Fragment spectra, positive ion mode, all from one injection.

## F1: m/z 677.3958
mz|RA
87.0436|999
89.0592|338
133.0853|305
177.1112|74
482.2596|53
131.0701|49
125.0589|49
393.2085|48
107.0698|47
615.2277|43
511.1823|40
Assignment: C30H61O16+; most likely C30H60O16 as [M+H]+. No structure assigned. Elutes at 5.0 min.
Assigned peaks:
- 177.1112 C8H17O4+
- 133.0853 C6H13O3+
- 131.0701 C6H11O3+
- 125.0589 C7H9O2+
- 107.0698 C4H11O3+
- 89.0592 C4H9O2+
- 87.0436 C4H7O2+
Candidates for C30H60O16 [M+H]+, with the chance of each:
- CC(=O)OCCOCCOCCOCCOCCOCCOCCOCCOCCOCCOCCOCCOCCOCCO (in silico) 0.14
- COC(=O)CCOCCOCCOCCOCCOCCOCCOCCOCCOCCOCCOCCOCCOCCO (in silico) 0.03
- OCCOCCOCCOCCOCCOCCOC=COCCOCCOCCOCCOCCOCCOCCOCCO (in silico) 0.03
- other 0.80

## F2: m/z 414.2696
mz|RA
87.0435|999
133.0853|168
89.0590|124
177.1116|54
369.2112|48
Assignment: Tentative composition C18H40NO9+. The call may need more than this one scan. Elutes at 3.9 min.
Assigned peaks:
- 369.2112 C16H33O9+ (loss of C2H7N)
- 177.1116 C8H17O4+
- 133.0853 C6H13O3+
- 89.0590 C4H9O2+
- 87.0435 C4H7O2+
Candidates, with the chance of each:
- C=COCCOCCOCCOCCOCCOCCOCCOCCO as [M+NH4]+ 0.08
- NCCOCCOCCOCCOCCOCCOCCOCCOCCO as [M+H]+ 0.05
- other 0.87

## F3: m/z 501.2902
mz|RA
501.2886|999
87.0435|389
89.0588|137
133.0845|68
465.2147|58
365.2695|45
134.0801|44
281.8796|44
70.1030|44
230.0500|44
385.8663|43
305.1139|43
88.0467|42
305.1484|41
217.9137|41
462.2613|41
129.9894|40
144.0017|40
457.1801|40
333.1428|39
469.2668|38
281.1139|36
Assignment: The ion is C22H45O12+. A better scan would help confirm this. Elutes at 4.5 min.

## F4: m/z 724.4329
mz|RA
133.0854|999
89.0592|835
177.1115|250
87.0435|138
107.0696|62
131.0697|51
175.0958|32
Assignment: C31H66NO17+; most likely C31H62O17 as [M+NH4]+. No structure assigned. Elutes at 4.3 min.
Assigned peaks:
- 177.1115 C8H17O4+
- 133.0854 C6H13O3+
- 131.0697 C6H11O3+
- 107.0696 C4H11O3+
- 89.0592 C4H9O2+
- 87.0435 C4H7O2+
Candidates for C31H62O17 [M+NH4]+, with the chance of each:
- O=C(O)CCOCCOCCOCCOCCOCCOCCOCCOCCOCCOCCOCCOCCOCCOCCO 0.30
- COC(=O)COCCOCCOCCOCCOCCOCCOCCOCCOCCOCCOCCOCCOCCOCCO 0.19
- other 0.51

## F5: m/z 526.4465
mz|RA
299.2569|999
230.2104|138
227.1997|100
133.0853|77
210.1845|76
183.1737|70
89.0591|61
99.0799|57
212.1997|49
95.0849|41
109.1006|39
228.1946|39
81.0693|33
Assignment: Tentative composition C31H60NO5+. Elutes at 11.5 min.
Assigned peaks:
- 299.2569 C18H35O3+
- 230.2104 C13H28NO2+
- 227.1997 C14H27O2+
- 212.1997 C13H26NO+
- 210.1845 C13H24NO+
- 183.1737 C12H23O+
- 99.0799 C6H11O+
- 95.0849 C7H11+

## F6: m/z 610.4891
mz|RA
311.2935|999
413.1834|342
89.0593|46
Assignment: C32H68NO9+; most likely C32H64O9 as [M+NH4]+. No structure assigned. A better scan would help confirm this. Elutes at 11.2 min.
Assigned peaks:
- 311.2935 C20H39O2+
Candidates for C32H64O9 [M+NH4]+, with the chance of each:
- CCCCCCCCCCCCCCCCCC(=O)OCCOCCOCCOCCOCCOCCOCCO 0.38
- other 0.62

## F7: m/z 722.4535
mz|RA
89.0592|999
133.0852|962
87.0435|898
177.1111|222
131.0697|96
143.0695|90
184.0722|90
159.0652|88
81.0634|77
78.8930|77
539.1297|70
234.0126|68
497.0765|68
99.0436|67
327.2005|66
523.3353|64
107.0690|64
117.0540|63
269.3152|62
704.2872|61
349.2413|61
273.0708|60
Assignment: Tentative composition C32H68NO16+. Elutes at 5.0 min.
Assigned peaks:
- 327.2005 C14H31O8+
- 177.1111 C8H17O4+
- 159.0652 C7H11O4+
- 143.0695 C7H11O3+
- 133.0852 C6H13O3+
- 131.0697 C6H11O3+
- 117.0540 C5H9O3+
- 107.0690 C4H11O3+
- 99.0436 C5H7O2+
- 89.0592 C4H9O2+
- 87.0435 C4H7O2+

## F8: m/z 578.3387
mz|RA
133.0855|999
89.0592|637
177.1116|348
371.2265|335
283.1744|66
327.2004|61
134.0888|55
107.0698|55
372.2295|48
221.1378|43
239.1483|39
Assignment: Tentative composition C24H52NO14+. Class: Organooxygen compounds. Elutes at 3.0 min.
Assigned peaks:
- 371.2265 C16H35O9+
- 327.2004 C14H31O8+
- 283.1744 C12H27O7+
- 221.1378 C10H21O5+
- 177.1116 C8H17O4+
- 133.0855 C6H13O3+
- 107.0698 C4H11O3+
- 89.0592 C4H9O2+

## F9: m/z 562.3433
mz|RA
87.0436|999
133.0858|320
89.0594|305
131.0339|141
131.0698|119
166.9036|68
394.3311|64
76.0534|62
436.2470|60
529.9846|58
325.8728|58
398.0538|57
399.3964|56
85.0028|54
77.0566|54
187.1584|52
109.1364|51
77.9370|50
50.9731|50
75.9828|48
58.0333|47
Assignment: C24H52NO13+; most likely C24H48O13 as [M+NH4]+. No structure assigned. A better scan would help confirm this. Elutes at 4.7 min.
Assigned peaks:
- 133.0858 C6H13O3+
- 131.0698 C6H11O3+
- 131.0339 C5H7O4+
- 89.0594 C4H9O2+
- 87.0436 C4H7O2+
Candidates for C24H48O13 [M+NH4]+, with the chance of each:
- COC(=O)CCOCCOCCOCCOCCOCCOCCOCCOCCOCCOCCO 0.42
- other 0.58

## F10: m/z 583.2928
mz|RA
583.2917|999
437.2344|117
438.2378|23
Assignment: Tentative composition C24H48NaO14+. Elutes at 3.6 min.
Assigned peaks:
- 583.2917 C24H48NaO14+ (precursor)
- 437.2344 C18H38NaO10+

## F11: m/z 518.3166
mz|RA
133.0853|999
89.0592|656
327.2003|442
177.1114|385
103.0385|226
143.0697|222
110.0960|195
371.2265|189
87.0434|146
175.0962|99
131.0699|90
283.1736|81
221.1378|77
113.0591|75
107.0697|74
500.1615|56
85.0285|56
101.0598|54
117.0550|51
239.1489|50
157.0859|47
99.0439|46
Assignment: C22H48NO12+; most likely C22H44O12 as [M+NH4]+. No structure assigned. Elutes at 3.8 min.
Assigned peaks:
- 371.2265 C16H35O9+
- 327.2003 C14H31O8+
- 283.1736 C12H27O7+
- 239.1489 C10H23O6+
- 221.1378 C10H21O5+
- 177.1114 C8H17O4+
- 175.0962 C8H15O4+
- 157.0859 C8H13O3+
- 143.0697 C7H11O3+
- 133.0853 C6H13O3+
- 131.0699 C6H11O3+
- 117.0550 C5H9O3+
- 113.0591 C6H9O2+
- 107.0697 C4H11O3+
- 103.0385 C4H7O3+
- 101.0598 C5H9O2+
- 99.0439 C5H7O2+
- 89.0592 C4H9O2+
- 87.0434 C4H7O2+
- 85.0285 C4H5O2+

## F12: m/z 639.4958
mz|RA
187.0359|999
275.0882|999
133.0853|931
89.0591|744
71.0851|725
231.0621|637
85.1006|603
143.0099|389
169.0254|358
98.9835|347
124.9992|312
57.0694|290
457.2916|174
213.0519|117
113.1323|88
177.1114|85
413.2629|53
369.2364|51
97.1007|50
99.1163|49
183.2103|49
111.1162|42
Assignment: C34H72O8P+; most likely C34H71O8P as [M+H]+. No structure assigned. Class: Organic phosphoric acids and derivatives. Elutes at 11.4 min.
Assigned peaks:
- 457.2916 C21H46O8P+
- 275.0882 C8H20O8P+
- 231.0621 C6H16O7P+
- 213.0519 C6H14O6P+
- 187.0359 C4H12O6P+
- 183.2103 C13H27+
- 169.0254 C4H10O5P+
- 143.0099 C2H8O5P+
- 124.9992 C2H6O4P+
- 113.1323 C8H17+
- 111.1162 C8H15+
- 99.1163 C7H15+
- 98.9835 H4O4P+
- 97.1007 C7H13+
- 85.1006 C6H13+
- 71.0851 C5H11+
- 57.0694 C4H9+
Candidates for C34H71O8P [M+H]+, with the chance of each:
- bis[2-(2-tridecoxyethoxy)ethyl] hydrogen phosphate, CCCCCCCCCCCCCOCCOCCOP(=O)(O)OCCOCCOCCCCCCCCCCCCC 0.30
- CCCCCCCCCCCCCCCCCCCCCCCCCCOCCOCCOCCOCCOP(=O)(O)O (in silico) 0.03
- CCCCCCCCCCCCCOCCOCCOCCOCCOP(=O)(O)OCCCCCCCCCCCCC (in silico) 0.03
- other 0.64

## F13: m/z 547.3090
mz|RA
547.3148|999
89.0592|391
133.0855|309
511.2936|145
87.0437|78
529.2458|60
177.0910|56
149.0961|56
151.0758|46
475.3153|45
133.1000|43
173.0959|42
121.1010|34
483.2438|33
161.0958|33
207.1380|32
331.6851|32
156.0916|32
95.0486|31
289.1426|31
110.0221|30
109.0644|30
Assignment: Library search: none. No formula scored well. Fragments with one fitting formula: 133.0855 C6H13O3+, 121.1010 C9H13+, 109.0644 C7H9O+, 95.0486 C6H7O+, 89.0592 C4H9O2+, 87.0437 C4H7O2+. Commonly read as 133.0855 (polyethylene glycol unit), 89.0592 (polyethylene glycol unit), though other structures fit. Elutes at 6.9 min.

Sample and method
Source given for the study: environmental samples
MS platform: LTQ Orbitrap Elite
Sample: setting: surf zone; latitude and longitude as deposited: 32.54 N, 117.13 W; material: seawater or river water; extract: PPL solid-phase extraction; method: LC-MS/MS positive mode, LTQ Orbitrap Elite; site: Border Field
Title: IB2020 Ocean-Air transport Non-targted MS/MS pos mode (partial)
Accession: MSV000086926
